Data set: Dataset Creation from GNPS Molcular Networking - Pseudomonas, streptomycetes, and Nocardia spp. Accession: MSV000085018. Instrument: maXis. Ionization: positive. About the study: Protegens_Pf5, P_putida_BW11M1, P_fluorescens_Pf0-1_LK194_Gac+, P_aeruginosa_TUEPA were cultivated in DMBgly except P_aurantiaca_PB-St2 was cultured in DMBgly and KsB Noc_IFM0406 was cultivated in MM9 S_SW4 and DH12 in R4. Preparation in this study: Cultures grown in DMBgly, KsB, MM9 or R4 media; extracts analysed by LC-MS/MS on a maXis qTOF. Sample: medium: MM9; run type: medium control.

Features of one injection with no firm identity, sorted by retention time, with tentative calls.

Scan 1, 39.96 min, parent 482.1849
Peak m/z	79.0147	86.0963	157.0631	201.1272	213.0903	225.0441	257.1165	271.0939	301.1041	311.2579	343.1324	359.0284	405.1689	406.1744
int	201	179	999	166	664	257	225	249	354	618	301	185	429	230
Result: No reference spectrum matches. No formula scored well. Fragments with one fitting formula: 86.0963 C5H12N+. Often a marker: 86.0963 (leucine or isoleucine immonium); isomers are possible.

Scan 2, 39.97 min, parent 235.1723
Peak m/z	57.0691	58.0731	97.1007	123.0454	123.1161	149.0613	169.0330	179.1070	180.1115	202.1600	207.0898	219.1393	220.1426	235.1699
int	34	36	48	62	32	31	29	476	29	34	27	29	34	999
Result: Likely formula C15H22O2 ([M+H]+, ion C15H23O2+). (p = 0.78).
Peak assignments: m/z 57.0691 C4H9+ (C11H14O2 lost); m/z 97.1007 C7H13+ (C8H10O2 lost); m/z 123.1161 C9H15+ (C6H8O2 lost); m/z 179.1070 C11H15O2+ (C4H8 lost); m/z 235.1699 precursor

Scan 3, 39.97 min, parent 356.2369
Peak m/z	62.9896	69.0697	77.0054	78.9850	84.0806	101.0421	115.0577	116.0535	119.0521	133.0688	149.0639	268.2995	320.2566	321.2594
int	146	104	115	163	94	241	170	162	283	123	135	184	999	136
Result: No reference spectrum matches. No formula scored well. Neutral losses: HCl to 320.2566. Fragments with one fitting formula: 84.0806 C5H10N+, 69.0697 C5H9+.
